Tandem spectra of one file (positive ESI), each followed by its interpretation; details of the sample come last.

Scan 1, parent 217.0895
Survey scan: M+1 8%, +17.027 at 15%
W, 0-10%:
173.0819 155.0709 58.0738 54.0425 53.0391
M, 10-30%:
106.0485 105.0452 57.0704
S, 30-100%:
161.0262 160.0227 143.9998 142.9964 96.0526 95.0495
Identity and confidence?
Likely magnesium adduct ion: MgC4H16N3O4Na+. RT 6.0 min. Energy setting: 30.

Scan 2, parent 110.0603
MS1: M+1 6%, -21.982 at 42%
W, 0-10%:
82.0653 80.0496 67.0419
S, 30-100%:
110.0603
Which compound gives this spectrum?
Likely formula C6H7NO ([M+H]+, ion C6H8NO+). RT 5.9 min. Energy setting: 30.
Peak formulas, by exact mass: 110.0603 = C6H8NO+ precursor; 82.0653 = C5H8N+ (CO lost); 80.0496 = C5H6N+ (CH2O lost)
Candidates for C6H7NO [M+H]+, with the chance of each: Cn1cccc1C=O (0.43); 3-Hydroxy-2-methylpyridine, Cc1ncccc1O (0.10); 6-Methyl-3-hydroxypyridine, Cc1ccc(O)cn1 (0.03); something else (0.44)

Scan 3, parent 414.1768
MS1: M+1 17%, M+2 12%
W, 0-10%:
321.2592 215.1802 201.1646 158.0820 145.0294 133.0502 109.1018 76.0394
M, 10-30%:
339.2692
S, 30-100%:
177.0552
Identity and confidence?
Best ion formula, uncertain: C19H28NO9+. RT 6.1 min. Energy setting: 30.
Peak formulas, by exact mass: 215.1802 = C16H23+; 201.1646 = C15H21+; 177.0552 = C10H9O3+; 158.0820 = C7H12NO3+; 145.0294 = C9H5O2+; 133.0502 = C5H9O4+; 109.1018 = C8H13+

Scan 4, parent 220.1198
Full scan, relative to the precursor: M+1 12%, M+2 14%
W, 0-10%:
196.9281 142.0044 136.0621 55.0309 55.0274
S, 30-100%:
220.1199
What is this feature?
Ion formula C10H14N5O+; adduct and structure open. This scan alone may not settle the call. RT 5.9 min. Energy setting: 30.

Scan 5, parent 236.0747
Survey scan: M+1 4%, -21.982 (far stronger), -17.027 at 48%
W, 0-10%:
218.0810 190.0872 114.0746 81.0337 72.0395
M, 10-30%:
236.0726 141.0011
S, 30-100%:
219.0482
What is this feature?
Likely Diphenylsulfone, O=S(=O)(c1ccccc1)c1ccccc1 (C12H10O2S, [M+NH4]+). RT 6.1 min. Energy setting: 30.
Peak formulas, by exact mass: 236.0726 = C12H14NO2S+ precursor; 219.0482 = C12H11O2S+ (NH3 lost); 190.0872 = C11H12NO2+ (CH2S lost); 141.0011 = C6H5O2S+ (piece *S(=O)(=O)c1ccccc1); 81.0337 = C5H5O+
Candidates for C12H10O2S [M+NH4]+, with the chance of each: Diphenylsulfone, O=S(=O)(c1ccccc1)c1ccccc1 (0.88); something else (0.12)

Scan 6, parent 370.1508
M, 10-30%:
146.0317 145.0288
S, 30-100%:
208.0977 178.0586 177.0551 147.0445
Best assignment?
Likely formula C17H23NO8 ([M+H]+, ion C17H24NO8+). This scan alone may not settle the call. The spectrum may be mixed. RT 6.1 min. Energy setting: 30.
Peak formulas, by exact mass: 208.0977 = C11H14NO3+; 177.0551 = C10H9O3+; 147.0445 = C9H7O2+; 145.0288 = C9H5O2+
Candidates for C17H23NO8 [M+H]+, with the chance of each: O=C(C=Cc1ccc(O)cc1)NCCOC1OC(CO)C(O)C(O)C1O (in silico) (0.13); O=C(C=Cc1ccc(OC2OC(CO)C(O)C(O)C2O)cc1)NCCO (in silico) (0.03); something else (0.84)

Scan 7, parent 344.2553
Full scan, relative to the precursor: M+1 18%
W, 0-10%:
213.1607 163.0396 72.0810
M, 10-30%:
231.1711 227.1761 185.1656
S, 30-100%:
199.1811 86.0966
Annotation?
[M+H]+ of C17H33N3O4; a weak lead is Leu-Ile-Val, CCC(C)C(NC(=O)C(N)CC(C)C)C(=O)NC(C(=O)O)C(C)C or something close to it. RT 6.0 min. Energy setting: 30.
Peak formulas, by exact mass: 231.1711 = C11H23N2O3+; 227.1761 = C12H23N2O2+; 213.1607 = C11H21N2O2+; 199.1811 = C11H23N2O+; 185.1656 = C10H21N2O+; 163.0396 = C9H7O3+; 86.0966 = C5H12N+; 72.0810 = C4H10N+
Candidates for C17H33N3O4 [M+H]+, with the chance of each: Ile-Ile-Val, CCC(C)C(N)C(=O)NC(C(=O)NC(C(=O)O)C(C)C)C(C)CC (0.18); Leu-Ile-Val, CCC(C)C(NC(=O)C(N)CC(C)C)C(=O)NC(C(=O)O)C(C)C (0.07); Ile-Leu-Val, CCC(C)C(N)C(=O)NC(CC(C)C)C(=O)NC(C(=O)O)C(C)C (0.07); Leu-Leu-Val, CC(C)CC(N)C(=O)NC(CC(C)C)C(=O)NC(C(=O)O)C(C)C (0.05); something else (0.63)

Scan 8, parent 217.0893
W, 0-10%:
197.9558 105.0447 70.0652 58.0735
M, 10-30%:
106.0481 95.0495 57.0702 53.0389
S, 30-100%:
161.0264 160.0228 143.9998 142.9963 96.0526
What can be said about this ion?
Likely magnesium adduct ion: MgC4H16N3O4Na+. RT 6.0 min. Energy setting: 30.

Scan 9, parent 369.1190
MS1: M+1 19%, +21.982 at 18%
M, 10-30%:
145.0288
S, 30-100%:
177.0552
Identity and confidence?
[M+H]+ of C17H20O9; probably 3-O-Feruloylquinic acid, COc1cc(C=CC(=O)OC2CC(O)(C(=O)O)CC(O)C2O)ccc1O or a near isomer. RT 6.0 min. Energy setting: 30.
Peak formulas, by exact mass: 177.0552 = C10H9O3+; 145.0288 = C9H5O2+
Candidates for C17H20O9 [M+H]+, with the chance of each: 3-O-Feruloylquinic acid, COc1cc(C=CC(=O)OC2CC(O)(C(=O)O)CC(O)C2O)ccc1O (0.32); Methyl chlorogenate, COC(=O)C1(O)CC(O)C(O)C(OC(=O)C=Cc2ccc(O)c(O)c2)C1 (0.27); 4-Feruloylquinic acid, COc1cc(C=CC(=O)OC2C(O)CC(O)(C(=O)O)CC2O)ccc1O (0.17); COC(=O)C1OCC(OC(=O)C=Cc2ccc(O)c(OC)c2)C(O)C1O (0.03); something else (0.21)

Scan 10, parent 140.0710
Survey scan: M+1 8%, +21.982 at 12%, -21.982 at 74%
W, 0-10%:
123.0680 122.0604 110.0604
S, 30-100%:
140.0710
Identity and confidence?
Likely formula C7H9NO2 ([M+H]+, ion C7H10NO2+). RT 6.1 min. Energy setting: 30.
Peak formulas, by exact mass: 140.0710 = C7H10NO2+ precursor; 123.0680 = C7H9NO+•; 122.0604 = C7H8NO+ (H2O lost); 110.0604 = C6H8NO+ (CH2O lost)

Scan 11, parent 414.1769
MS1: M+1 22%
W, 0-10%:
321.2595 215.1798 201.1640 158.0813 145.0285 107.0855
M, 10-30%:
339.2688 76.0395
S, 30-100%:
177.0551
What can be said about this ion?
Best ion formula, uncertain: C19H28NO9+. This scan alone may not settle the call. RT 6.0 min. Energy setting: 30.
Peak formulas, by exact mass: 215.1798 = C16H23+; 201.1640 = C15H21+; 177.0551 = C10H9O3+; 158.0813 = C7H12NO3+; 145.0285 = C9H5O2+; 107.0855 = C8H11+

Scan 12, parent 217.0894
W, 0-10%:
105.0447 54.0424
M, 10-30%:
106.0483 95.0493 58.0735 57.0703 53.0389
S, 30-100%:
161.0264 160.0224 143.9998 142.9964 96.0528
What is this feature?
Likely magnesium adduct ion: MgC4H16N3O4Na+. RT 5.9 min. Energy setting: 30.

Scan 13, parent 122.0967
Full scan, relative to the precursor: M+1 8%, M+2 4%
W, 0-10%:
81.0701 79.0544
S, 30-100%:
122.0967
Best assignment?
Ion formula C8H12N+; adduct and structure open. This scan alone may not settle the call. RT 6.0 min. Energy setting: 30.
Peak formulas, by exact mass: 122.0967 = C8H12N+ precursor; 81.0701 = C6H9+ (C2H3N lost); 79.0544 = C6H7+ (C2H5N lost)

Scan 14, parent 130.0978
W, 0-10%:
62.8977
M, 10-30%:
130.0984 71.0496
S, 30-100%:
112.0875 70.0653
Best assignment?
Likely formula C5H11N3O ([M+H]+, ion C5H12N3O+). RT 6.0 min. Energy setting: 30.
Peak formulas, by exact mass: 130.0984 = C5H12N3O+ precursor; 112.0875 = C5H10N3+ (H2O lost); 71.0496 = C4H7O+ (CH5N3 lost); 70.0653 = C4H8N+ (CH4N2O lost)
Candidates for C5H11N3O [M+H]+, with the chance of each: 4-guanidinobutanal, N=C(N)NCCCC=O (0.23); 2-hydroxypyrrolidine-1-carboximidamide, N=C(N)N1CCCC1O (0.15); something else (0.62)

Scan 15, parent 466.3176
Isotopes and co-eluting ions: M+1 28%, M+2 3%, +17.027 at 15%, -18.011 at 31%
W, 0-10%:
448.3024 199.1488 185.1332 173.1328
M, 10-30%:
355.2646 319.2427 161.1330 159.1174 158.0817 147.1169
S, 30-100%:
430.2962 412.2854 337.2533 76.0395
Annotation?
[M+H]+ of C26H43NO6; best candidate, uncertain: glycohyocholic acid, CC(CCC(=O)NCC(=O)O)C1CCC2C3C(O)C(O)C4CC(O)CCC4(C)C3CCC12C. Class: Steroids and steroid derivatives. RT 6.0 min. Energy setting: 30.
Peak formulas, by exact mass: 430.2962 = C26H40NO4+ (2 H2O lost); 412.2854 = C26H38NO3+ (3 H2O lost); 355.2646 = C24H35O2+; 337.2533 = C24H33O+; 319.2427 = C24H31+; 199.1488 = C15H19+; 185.1332 = C14H17+; 173.1328 = C13H17+; 161.1330 = C12H17+; 159.1174 = C12H15+; 158.0817 = C7H12NO3+; 147.1169 = C11H15+; 76.0395 = C2H6NO2+
Candidates for C26H43NO6 [M+H]+, with the chance of each: glycohyocholic acid, CC(CCC(=O)NCC(=O)O)C1CCC2C3C(O)C(O)C4CC(O)CCC4(C)C3CCC12C (0.69); something else (0.31)

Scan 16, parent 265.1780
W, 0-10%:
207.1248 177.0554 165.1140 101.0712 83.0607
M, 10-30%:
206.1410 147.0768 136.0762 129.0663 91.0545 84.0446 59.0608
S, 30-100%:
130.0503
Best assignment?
Best ion formula, uncertain: C12H21N6O+. Another ion of the same compound would help confirm this. Some main peaks are unassigned, so the spectrum may be mixed. The spectrum may be mixed. RT 6.1 min. Energy setting: 30.

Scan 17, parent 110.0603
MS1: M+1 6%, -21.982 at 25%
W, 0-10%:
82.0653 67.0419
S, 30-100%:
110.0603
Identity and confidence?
Likely formula C6H7NO ([M+H]+, ion C6H8NO+). RT 5.9 min. Energy setting: 30.
Peak formulas, by exact mass: 110.0603 = C6H8NO+ precursor; 82.0653 = C5H8N+ (CO lost)
Candidates for C6H7NO [M+H]+, with the chance of each: Cn1cccc1C=O (0.18); 3-Hydroxy-2-methylpyridine, Cc1ncccc1O (0.07); 6-Methyl-3-hydroxypyridine, Cc1ccc(O)cn1 (0.05); something else (0.70)

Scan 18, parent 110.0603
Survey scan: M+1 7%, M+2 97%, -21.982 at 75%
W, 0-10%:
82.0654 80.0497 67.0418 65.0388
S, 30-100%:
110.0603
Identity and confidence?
Likely formula C6H7NO ([M+H]+, ion C6H8NO+). RT 6.0 min. Energy setting: 30.
Peak formulas, by exact mass: 110.0603 = C6H8NO+ precursor; 82.0654 = C5H8N+ (CO lost); 80.0497 = C5H6N+ (CH2O lost); 65.0388 = C5H5+ (CH3NO lost)
Candidates for C6H7NO [M+H]+, with the chance of each: Cn1cccc1C=O (0.43); 3-Hydroxy-2-methylpyridine, Cc1ncccc1O (0.10); 6-Methyl-3-hydroxypyridine, Cc1ccc(O)cn1 (0.03); something else (0.44)

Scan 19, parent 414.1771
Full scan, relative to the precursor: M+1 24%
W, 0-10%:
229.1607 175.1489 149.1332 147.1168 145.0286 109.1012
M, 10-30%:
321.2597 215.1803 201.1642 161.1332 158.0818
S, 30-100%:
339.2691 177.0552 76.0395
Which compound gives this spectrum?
Best ion formula, uncertain: C19H28NO9+. This scan alone may not settle the call. RT 5.9 min. Energy setting: 30.
Peak formulas, by exact mass: 215.1803 = C16H23+; 201.1642 = C15H21+; 177.0552 = C10H9O3+; 175.1489 = C13H19+; 161.1332 = C12H17+; 158.0818 = C7H12NO3+; 149.1332 = C11H17+; 147.1168 = C11H15+; 145.0286 = C9H5O2+; 109.1012 = C8H13+

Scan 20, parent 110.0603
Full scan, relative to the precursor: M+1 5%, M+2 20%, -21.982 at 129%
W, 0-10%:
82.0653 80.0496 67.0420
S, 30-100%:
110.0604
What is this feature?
Likely formula C6H7NO ([M+H]+, ion C6H8NO+). RT 6.0 min. Energy setting: 30.
Peak formulas, by exact mass: 110.0604 = C6H8NO+ precursor; 82.0653 = C5H8N+ (CO lost); 80.0496 = C5H6N+ (CH2O lost)
Candidates for C6H7NO [M+H]+, with the chance of each: Cn1cccc1C=O (0.25); 3-Hydroxy-2-methylpyridine, Cc1ncccc1O (0.10); 6-Methyl-3-hydroxypyridine, Cc1ccc(O)cn1 (0.03); something else (0.62)

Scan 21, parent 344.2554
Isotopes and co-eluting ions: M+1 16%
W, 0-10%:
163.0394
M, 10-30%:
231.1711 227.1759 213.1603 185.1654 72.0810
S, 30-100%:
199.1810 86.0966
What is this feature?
[M+H]+ of C17H33N3O4; a weak lead is Val-Leu-Ile, CCC(C)C(NC(=O)C(CC(C)C)NC(=O)C(N)C(C)C)C(=O)O or something close to it. RT 6.0 min. Energy setting: 30.
Peak formulas, by exact mass: 231.1711 = C11H23N2O3+; 227.1759 = C12H23N2O2+; 213.1603 = C11H21N2O2+; 199.1810 = C11H23N2O+; 185.1654 = C10H21N2O+; 163.0394 = C9H7O3+; 86.0966 = C5H12N+; 72.0810 = C4H10N+

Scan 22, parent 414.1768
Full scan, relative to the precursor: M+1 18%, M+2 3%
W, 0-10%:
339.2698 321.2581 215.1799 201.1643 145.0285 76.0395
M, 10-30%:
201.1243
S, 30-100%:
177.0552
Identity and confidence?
Best ion formula, uncertain: C19H28NO9+. RT 6.1 min. Energy setting: 30.
Peak formulas, by exact mass: 215.1799 = C16H23+; 201.1643 = C15H21+; 177.0552 = C10H9O3+; 145.0285 = C9H5O2+

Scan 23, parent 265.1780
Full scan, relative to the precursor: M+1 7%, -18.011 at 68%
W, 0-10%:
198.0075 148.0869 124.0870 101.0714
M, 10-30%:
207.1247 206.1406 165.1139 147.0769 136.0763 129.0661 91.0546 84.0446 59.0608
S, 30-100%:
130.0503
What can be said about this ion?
Ion formula C12H21N6O+; adduct and structure open. Another ion of the same compound would help confirm this. RT 6.0 min. Energy setting: 30.
Peak formulas, by exact mass: 207.1247 = C10H15N4O+ (C2H6N2 lost); 206.1406 = C10H16N5+ (C2H5NO lost); 165.1139 = C8H13N4+; 148.0869 = C8H10N3+; 136.0763 = C8H10NO+; 124.0870 = C6H10N3+; 101.0714 = C4H9N2O+; 91.0546 = C7H7+; 84.0446 = C4H6NO+; 59.0608 = C2H7N2+

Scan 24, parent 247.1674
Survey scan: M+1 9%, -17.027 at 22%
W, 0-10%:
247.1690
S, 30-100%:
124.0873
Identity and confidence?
Best ion formula, uncertain: C12H19N6+. RT 5.9 min. Energy setting: 30.
Peak formulas, by exact mass: 247.1690 = C12H19N6+ precursor; 124.0873 = C6H10N3+

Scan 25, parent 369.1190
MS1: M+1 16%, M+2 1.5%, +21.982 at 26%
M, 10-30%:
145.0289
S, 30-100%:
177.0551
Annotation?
[M+H]+ of C17H20O9; probably 3-O-Feruloylquinic acid, COc1cc(C=CC(=O)OC2CC(O)(C(=O)O)CC(O)C2O)ccc1O or a near isomer. RT 6.1 min. Energy setting: 30.
Peak formulas, by exact mass: 177.0551 = C10H9O3+; 145.0289 = C9H5O2+
Candidates for C17H20O9 [M+H]+, with the chance of each: 3-O-Feruloylquinic acid, COc1cc(C=CC(=O)OC2CC(O)(C(=O)O)CC(O)C2O)ccc1O (0.32); Methyl chlorogenate, COC(=O)C1(O)CC(O)C(O)C(OC(=O)C=Cc2ccc(O)c(O)c2)C1 (0.27); 4-Feruloylquinic acid, COc1cc(C=CC(=O)OC2C(O)CC(O)(C(=O)O)CC2O)ccc1O (0.17); COC(=O)C1OCC(OC(=O)C=Cc2ccc(O)c(OC)c2)C(O)C1O (0.03); something else (0.21)

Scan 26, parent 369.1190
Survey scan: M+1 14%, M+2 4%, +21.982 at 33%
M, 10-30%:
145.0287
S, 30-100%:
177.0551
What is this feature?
[M+H]+ of C17H20O9; probably 3-O-Feruloylquinic acid, COc1cc(C=CC(=O)OC2CC(O)(C(=O)O)CC(O)C2O)ccc1O or a near isomer. RT 5.9 min. Energy setting: 30.
Peak formulas, by exact mass: 177.0551 = C10H9O3+; 145.0287 = C9H5O2+
Candidates for C17H20O9 [M+H]+, with the chance of each: 3-O-Feruloylquinic acid, COc1cc(C=CC(=O)OC2CC(O)(C(=O)O)CC(O)C2O)ccc1O (0.32); Methyl chlorogenate, COC(=O)C1(O)CC(O)C(O)C(OC(=O)C=Cc2ccc(O)c(O)c2)C1 (0.27); 4-Feruloylquinic acid, COc1cc(C=CC(=O)OC2C(O)CC(O)(C(=O)O)CC2O)ccc1O (0.17); COC(=O)C1OCC(OC(=O)C=Cc2ccc(O)c(OC)c2)C(O)C1O (0.03); something else (0.21)

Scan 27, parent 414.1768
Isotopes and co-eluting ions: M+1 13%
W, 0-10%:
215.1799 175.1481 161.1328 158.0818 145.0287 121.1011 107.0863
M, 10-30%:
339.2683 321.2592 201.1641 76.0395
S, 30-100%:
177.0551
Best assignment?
Best ion formula, uncertain: C19H28NO9+. This scan alone may not settle the call. RT 5.9 min. Energy setting: 30.
Peak formulas, by exact mass: 215.1799 = C16H23+; 201.1641 = C15H21+; 177.0551 = C10H9O3+; 175.1481 = C13H19+; 161.1328 = C12H17+; 158.0818 = C7H12NO3+; 145.0287 = C9H5O2+; 121.1011 = C9H13+; 107.0863 = C8H11+

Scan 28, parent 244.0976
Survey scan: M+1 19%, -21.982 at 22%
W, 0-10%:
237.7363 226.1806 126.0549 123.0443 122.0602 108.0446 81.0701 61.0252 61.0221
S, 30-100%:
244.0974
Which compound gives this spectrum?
Likely formula C14H13NO3 ([M+H]+, ion C14H14NO3+). RT 6.0 min. Energy setting: 30.
Peak formulas, by exact mass: 244.0974 = C14H14NO3+ precursor; 126.0549 = C6H8NO2+; 123.0443 = C7H7O2+; 122.0602 = C7H8NO+; 108.0446 = C6H6NO+; 81.0701 = C6H9+

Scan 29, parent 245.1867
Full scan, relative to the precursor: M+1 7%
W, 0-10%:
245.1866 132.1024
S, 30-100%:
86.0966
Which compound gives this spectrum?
[M+H]+ of C12H24N2O3; a weak lead is Leucylleucine, CC(C)CC(N)C(=O)NC(CC(C)C)C(=O)O or something close to it. RT 6.2 min. Energy setting: 30.
Peak formulas, by exact mass: 245.1866 = C12H25N2O3+ precursor; 132.1024 = C6H14NO2+; 86.0966 = C5H12N+
Candidates for C12H24N2O3 [M+H]+, with the chance of each: Leucylleucine, CC(C)CC(N)C(=O)NC(CC(C)C)C(=O)O (0.53); H-Leu-Ile-OH, CCC(C)C(NC(=O)C(N)CC(C)C)C(=O)O (0.07); H-Ile-Leu-OH, CCC(C)C(N)C(=O)NC(CC(C)C)C(=O)O (0.04); something else (0.36)

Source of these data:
Source: Homo sapiens
Mass spectrometer: Thermo Q Exactive Plus Orbitrap
Time: time point 14
Method: HILIC, positive mode
Material: jejunum lumen supernatant
This injection: factor: Time point 14
Study: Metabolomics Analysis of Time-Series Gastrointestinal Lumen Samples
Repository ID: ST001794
